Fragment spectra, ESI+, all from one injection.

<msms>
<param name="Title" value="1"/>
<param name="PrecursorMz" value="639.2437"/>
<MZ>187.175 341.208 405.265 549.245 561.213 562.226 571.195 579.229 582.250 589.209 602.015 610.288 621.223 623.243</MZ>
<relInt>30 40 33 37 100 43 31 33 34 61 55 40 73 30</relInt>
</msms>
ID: Best ion formula, uncertain: C35H35N4O8+. A better scan would help confirm this. tR 364 s.

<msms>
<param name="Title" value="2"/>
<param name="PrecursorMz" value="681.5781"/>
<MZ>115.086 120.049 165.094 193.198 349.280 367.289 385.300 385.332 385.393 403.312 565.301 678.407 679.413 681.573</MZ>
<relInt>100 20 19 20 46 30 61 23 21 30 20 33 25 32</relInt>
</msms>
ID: Best ion formula, uncertain: C40H77N2O6+. A better scan would help confirm this. tR 365 s.

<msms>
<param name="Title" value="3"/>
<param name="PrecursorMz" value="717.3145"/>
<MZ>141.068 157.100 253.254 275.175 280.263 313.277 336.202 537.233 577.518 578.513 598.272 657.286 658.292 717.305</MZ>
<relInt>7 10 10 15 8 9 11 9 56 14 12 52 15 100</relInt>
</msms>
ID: Unassigned. tR 369 s.

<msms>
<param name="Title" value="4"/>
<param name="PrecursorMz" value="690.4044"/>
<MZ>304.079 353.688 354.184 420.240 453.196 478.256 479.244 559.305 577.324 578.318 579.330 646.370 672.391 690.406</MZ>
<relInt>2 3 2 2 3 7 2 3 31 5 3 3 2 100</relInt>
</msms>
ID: Peaks explained: 672.391 C33H55N5NaO8+, 646.370 C32H53N3NaO9+, 479.244 C21H36N4NaO7+, 478.256 C24H36N3O7+. Best ion formula, uncertain: C33H57N5NaO9+. Confidence 0.74. tR 370 s.
Chance of each structure for C33H57N5O9 [M+Na]+: 15% Stephensiolide F, CCCCCCC=CCCCC(=O)NC1C(=O)NC(CO)C(=O)NC(CO)C(=O)NC(C(C)C)C(=O)NC(C(C)CC)C(=O)OC1C; 85% not listed

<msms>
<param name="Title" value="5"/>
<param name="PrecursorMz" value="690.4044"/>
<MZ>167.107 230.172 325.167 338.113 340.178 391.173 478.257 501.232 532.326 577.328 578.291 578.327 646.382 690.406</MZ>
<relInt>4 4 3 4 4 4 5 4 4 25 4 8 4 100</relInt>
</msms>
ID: Best ion formula, uncertain: C33H57N5NaO9+. A better scan would help confirm this. Confidence 0.72. tR 371 s.

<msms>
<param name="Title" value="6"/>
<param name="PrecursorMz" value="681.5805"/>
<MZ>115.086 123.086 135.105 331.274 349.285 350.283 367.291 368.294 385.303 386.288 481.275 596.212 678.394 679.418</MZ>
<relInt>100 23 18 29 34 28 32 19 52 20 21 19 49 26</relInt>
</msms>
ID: Low-mass fragments fit 115.086 C5H11N2O+. tR 372 s.

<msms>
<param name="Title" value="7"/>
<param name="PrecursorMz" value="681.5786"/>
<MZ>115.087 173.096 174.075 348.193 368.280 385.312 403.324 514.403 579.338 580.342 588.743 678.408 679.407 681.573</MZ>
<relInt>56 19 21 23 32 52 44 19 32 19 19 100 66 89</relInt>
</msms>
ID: Low-mass fragments fit 115.087 C5H11N2O+. tR 373 s.

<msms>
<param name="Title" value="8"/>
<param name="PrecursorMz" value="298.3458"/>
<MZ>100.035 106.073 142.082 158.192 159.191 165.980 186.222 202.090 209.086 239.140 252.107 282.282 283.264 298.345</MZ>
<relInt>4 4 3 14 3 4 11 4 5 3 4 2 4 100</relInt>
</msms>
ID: Best ion formula, uncertain: C20H44N+. tR 380 s.

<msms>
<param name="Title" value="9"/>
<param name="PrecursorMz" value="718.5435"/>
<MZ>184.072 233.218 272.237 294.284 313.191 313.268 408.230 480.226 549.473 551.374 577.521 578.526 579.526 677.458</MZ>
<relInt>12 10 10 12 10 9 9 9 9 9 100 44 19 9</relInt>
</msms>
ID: Neutral losses: C2H8NO4P to 577.521. Best ion formula, uncertain: C39H77NO8P+. Class: Glycerophospholipids. A better scan would help confirm this. Confidence 0.86. tR 384 s.

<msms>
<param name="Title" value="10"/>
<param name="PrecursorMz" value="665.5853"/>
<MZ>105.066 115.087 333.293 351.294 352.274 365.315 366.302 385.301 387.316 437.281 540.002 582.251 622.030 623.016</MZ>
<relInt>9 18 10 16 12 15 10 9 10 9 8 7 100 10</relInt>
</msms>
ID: Best ion formula, uncertain: C40H77N2O5+. This spectrum alone may not be enough to confirm it. Some main peaks are unassigned, so the spectrum may be mixed. tR 385 s.

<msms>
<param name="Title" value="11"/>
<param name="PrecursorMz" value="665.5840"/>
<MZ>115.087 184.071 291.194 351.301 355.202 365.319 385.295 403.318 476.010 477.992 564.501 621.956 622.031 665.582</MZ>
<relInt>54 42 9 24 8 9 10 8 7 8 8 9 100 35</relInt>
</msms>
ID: Low-mass fragments fit 115.087 C5H11N2O+. tR 391 s.

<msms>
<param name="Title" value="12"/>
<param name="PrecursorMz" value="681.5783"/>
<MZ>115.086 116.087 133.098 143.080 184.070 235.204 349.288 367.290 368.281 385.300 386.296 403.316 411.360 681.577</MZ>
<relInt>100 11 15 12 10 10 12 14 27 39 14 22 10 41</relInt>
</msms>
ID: Fragment formulas: 403.316 C21H43N2O5+, 368.281 C21H38NO4+, 115.086 C5H11N2O+. Best ion formula, uncertain: C40H77N2O6+. Confidence 0.58. tR 396 s.
Chance of each structure for C40H76N2O6 [M+H]+: 20% CCCCCCCCCCCCCC(CC(=O)NC(CCCN)C(=O)O)OC(=O)C(O)CCCCCCCCC1CC1CCCCCC; 8% CCCCCCCCCCCCCC(CC(=O)NC(CCCN)C(=O)O)OC(=O)CC(O)CCCCCCCC1CC1CCCCCC; 72% not listed

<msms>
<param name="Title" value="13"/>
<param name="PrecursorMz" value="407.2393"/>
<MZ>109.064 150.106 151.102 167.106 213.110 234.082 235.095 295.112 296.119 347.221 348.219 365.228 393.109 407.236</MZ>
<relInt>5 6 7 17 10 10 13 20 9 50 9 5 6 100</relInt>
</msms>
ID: Neutral losses: C2H2O to 365.228. Best ion formula, uncertain: C21H36NaO6+. Confidence 0.54. tR 398 s.

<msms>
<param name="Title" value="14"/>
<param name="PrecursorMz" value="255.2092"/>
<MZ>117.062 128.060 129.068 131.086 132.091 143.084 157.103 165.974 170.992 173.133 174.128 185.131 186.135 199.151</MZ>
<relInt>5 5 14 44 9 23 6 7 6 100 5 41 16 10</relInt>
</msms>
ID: Low-mass fragments fit 173.133 C13H17+, 131.086 C10H11+. tR 399 s.

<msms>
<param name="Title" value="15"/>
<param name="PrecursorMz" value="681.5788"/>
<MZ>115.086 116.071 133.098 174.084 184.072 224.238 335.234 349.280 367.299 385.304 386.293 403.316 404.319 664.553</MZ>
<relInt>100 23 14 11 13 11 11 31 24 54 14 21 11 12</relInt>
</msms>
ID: Neutral losses: NH3 to 664.553. Fragment formulas: 385.304 C21H41N2O4+, 115.086 C5H11N2O+. Best ion formula, uncertain: C40H77N2O6+. Confidence 0.58. tR 401 s.
Chance of each structure for C40H76N2O6 [M+H]+: 32% CCCCCCCCCCCCCC(CC(=O)NC(CCCN)C(=O)O)OC(=O)C(O)CCCCCCCCC1CC1CCCCCC; 6% CCCCCCCCCCCCCC(CC(=O)NC(CCCN)C(=O)O)OC(=O)CC(O)CCCCCCCC1CC1CCCCCC; 62% not listed

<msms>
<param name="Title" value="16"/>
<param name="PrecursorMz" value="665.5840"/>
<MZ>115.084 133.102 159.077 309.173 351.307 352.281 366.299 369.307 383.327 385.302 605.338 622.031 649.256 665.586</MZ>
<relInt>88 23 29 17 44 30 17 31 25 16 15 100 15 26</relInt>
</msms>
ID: Low-mass fragments fit 133.102 C10H13+. tR 403 s.

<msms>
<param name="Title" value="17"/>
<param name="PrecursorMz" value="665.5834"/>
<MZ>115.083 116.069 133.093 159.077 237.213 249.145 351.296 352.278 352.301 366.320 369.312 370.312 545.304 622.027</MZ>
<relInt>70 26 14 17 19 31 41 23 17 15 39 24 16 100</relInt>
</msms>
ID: Best ion formula, uncertain: C40H77N2O5+. tR 404 s.

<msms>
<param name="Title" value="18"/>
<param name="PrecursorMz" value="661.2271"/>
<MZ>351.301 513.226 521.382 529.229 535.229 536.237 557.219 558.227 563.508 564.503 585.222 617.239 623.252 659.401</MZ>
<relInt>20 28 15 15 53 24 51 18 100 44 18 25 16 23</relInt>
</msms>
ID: Neutral losses: CO2 to 617.239. Best ion formula, uncertain: C35H34N4NaO8+. Another ion of the same compound would help confirm this. tR 407 s.

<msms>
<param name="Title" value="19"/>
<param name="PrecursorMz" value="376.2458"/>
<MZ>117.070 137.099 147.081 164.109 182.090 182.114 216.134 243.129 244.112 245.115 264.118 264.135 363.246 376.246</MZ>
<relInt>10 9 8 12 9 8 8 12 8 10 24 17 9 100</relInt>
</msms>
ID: Low-mass fragments fit 117.070 C9H9+. tR 415 s.

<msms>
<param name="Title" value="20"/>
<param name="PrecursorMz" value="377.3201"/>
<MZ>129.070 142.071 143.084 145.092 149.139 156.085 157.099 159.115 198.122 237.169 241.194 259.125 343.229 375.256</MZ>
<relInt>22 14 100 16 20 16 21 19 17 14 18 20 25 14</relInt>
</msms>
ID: Low-mass fragments fit 149.139 C5H17N4O+, 129.070 C10H9+. tR 419 s.

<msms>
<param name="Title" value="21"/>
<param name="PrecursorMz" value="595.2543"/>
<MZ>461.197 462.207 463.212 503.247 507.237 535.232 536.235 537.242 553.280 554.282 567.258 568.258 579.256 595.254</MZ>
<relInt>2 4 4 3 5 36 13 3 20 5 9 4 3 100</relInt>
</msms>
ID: Neutral losses: CO to 567.258, C2H4O2 to 535.232. Assigned ions: 567.258 C33H35N4O5+, 537.242 C33H33N2O5+, 535.232 C32H31N4O4+, 507.237 C31H31N4O3+, 503.247 C32H31N4O2+, 462.207 C31H28NO3+. Likely formula C34H34N4O6 ([M+H]+, ion C34H35N4O6+). Class: Tetrapyrroles and derivatives. Confidence 0.80. tR 420 s.

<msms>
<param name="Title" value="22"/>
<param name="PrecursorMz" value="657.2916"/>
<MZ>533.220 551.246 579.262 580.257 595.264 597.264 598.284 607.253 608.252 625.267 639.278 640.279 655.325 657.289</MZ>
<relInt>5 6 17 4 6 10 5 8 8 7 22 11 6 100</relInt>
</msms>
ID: Neutral losses: H2O to 639.278, CH4O to 625.267. Assigned ions: 639.278 C36H39N4O7+, 579.262 C34H35N4O5+. Best ion formula, uncertain: C36H41N4O8+. Confidence 0.68. tR 420 s.
Chance of each structure for C36H40N4O8 [M+H]+: 19% Cc1c2[nH]c(c1CCC(=O)O)C=c1[nH]c(c(CCC(=O)O)c1C)=Cc1[nH]c(c(CCC(=O)O)c1C)C=c1[nH]c(c(CCC(=O)O)c1C)=C2; 9% Cc1c2[nH]c(c1CCC(=O)O)C=c1[nH]c(c(CCC(=O)O)c1C)=Cc1[nH]c(c(C)c1CCC(=O)O)C=c1[nH]c(c(CCC(=O)O)c1C)=C2; 4% CC1=C(CCC(=O)O)c2cc3[nH]c(cc4nc(cc5[nH]c(cc1n2)c(CCC(=O)O)c5C)CC4(C)CCC(=O)O)c(CCC(=O)O)c3C; 68% not listed

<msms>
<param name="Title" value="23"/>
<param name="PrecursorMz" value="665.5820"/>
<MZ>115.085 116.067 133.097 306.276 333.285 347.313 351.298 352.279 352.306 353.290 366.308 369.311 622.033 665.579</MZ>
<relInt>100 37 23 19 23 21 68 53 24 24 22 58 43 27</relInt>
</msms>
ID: Assigned ions: 351.298 C21H39N2O2+, 115.085 C5H11N2O+. Best ion formula, uncertain: C40H77N2O5+. Confidence 0.82. tR 425 s.
Chance of each structure for C40H76N2O5 [M+H]+: 14% CCCCCCCCCCCCCC(CC(=O)NC(CCCN)C(=O)O)OC(=O)CCCCCCCCCC1CC1CCCCCC; 9% CCCCCCCCCC=CCCCCCCCC(=O)OC(CCCCCCCC)CCCCCCC(=O)NC(CCCN)C(=O)O; 77% not listed

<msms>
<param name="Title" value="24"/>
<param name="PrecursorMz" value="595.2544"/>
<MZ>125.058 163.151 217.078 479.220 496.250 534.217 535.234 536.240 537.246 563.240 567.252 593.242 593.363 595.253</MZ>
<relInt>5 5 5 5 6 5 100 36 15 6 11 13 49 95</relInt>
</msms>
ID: Neutral losses: C2H4O2 to 535.234. Likely formula C34H34N4O6 ([M+H]+, ion C34H35N4O6+). A better scan would help confirm this. Confidence 0.76. tR 428 s.

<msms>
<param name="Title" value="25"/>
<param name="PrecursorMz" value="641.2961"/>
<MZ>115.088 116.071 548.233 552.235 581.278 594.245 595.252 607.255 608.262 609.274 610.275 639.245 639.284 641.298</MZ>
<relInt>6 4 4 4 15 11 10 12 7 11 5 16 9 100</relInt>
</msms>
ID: Neutral losses: CH4O to 609.274, C2H6O to 595.252, C2H4O2 to 581.278. Low-mass fragments fit 116.071 C5H10NO2+. tR 429 s.

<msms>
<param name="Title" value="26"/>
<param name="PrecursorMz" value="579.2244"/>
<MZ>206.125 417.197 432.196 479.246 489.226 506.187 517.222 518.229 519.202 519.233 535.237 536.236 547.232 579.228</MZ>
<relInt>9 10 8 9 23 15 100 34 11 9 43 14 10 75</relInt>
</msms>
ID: Neutral losses: CO2 to 535.237, C2H4O2 to 519.202. tR 434 s.

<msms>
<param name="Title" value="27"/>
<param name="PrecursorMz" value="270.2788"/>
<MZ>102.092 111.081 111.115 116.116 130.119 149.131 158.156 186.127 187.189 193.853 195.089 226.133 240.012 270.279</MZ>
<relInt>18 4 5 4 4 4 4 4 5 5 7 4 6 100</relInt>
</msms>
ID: Main product ions: 111.081 C7H11O+, 102.092 C5H12NO+. Best ion formula, uncertain: C17H36NO+. tR 443 s.

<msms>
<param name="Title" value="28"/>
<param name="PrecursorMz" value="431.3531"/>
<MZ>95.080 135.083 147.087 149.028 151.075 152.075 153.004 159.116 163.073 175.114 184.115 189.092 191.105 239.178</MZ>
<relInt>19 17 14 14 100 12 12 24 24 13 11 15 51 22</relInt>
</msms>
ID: Best ion formula, uncertain: C28H47O3+. A better scan would help confirm this. Some main peaks are unassigned, so the spectrum may be mixed. tR 444 s.

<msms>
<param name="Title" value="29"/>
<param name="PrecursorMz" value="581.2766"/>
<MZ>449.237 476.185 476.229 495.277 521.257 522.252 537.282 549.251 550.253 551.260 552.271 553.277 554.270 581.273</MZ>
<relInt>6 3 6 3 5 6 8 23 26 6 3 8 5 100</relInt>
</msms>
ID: Neutral losses: CH4O to 549.251, C2H4O2 to 521.257, C3H2O3 to 495.277, C5H8O4 to 449.237. tR 467 s.

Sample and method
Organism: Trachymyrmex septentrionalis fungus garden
Mass spectrometer: maXis
Sample: material: fungus garden; method: reverse phase C18, ESI positive, maXis Q-TOF; latitude and longitude as deposited: 34.92 N, 79.35 W; extract: dichloromethane-methanol 2:1
Study: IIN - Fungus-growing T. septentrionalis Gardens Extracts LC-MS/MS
Tags: Trachymyrmex septentrionalis, Fungus-growing ants
